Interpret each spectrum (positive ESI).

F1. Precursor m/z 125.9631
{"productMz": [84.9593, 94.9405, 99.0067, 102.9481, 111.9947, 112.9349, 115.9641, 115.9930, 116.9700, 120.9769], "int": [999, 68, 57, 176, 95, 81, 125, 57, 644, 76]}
Likely inorganic or metal-containing ion. (p = 0.80). Observed at 674 s.

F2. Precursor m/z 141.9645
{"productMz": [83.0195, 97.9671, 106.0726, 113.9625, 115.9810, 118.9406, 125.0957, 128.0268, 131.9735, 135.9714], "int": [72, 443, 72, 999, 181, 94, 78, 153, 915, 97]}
Likely inorganic or metal-containing ion. (p = 0.80). Observed at 773 s.

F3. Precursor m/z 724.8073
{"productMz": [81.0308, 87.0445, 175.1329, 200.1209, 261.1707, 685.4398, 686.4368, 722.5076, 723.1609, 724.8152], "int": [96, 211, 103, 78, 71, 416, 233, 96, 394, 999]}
Small ions: 87.0445 C4H7O2+. Observed at 647 s.

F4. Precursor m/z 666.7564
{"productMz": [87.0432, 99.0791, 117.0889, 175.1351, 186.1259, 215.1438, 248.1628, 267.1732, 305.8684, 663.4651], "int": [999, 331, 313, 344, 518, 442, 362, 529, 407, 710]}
Small ions: 87.0432 C4H7O2+. Observed at 607 s.

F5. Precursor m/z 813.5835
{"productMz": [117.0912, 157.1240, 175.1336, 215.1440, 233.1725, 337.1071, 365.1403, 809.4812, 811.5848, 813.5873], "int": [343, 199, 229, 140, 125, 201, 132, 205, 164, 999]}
Small ions: 117.0912 C6H13O2+. Observed at 521 s.

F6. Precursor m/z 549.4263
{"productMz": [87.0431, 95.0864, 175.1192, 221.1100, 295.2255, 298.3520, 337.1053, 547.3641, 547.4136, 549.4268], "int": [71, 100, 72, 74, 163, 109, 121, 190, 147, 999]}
Small ions: 87.0431 C4H7O2+. Observed at 495 s.

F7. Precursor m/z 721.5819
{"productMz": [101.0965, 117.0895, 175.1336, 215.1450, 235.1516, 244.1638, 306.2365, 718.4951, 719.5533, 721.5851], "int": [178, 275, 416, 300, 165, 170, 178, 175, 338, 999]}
Small ions: 101.0965 C6H13O+. Observed at 495 s.

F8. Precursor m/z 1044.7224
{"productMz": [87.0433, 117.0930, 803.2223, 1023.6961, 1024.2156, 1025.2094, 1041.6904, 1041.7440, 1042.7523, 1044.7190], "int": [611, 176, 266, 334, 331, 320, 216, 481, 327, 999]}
Small ions: 87.0433 C4H7O2+. Observed at 631 s.

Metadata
Source: Homo sapiens
Instrument: maXis
Sample: material: feces
Dataset: Danone fermentation study
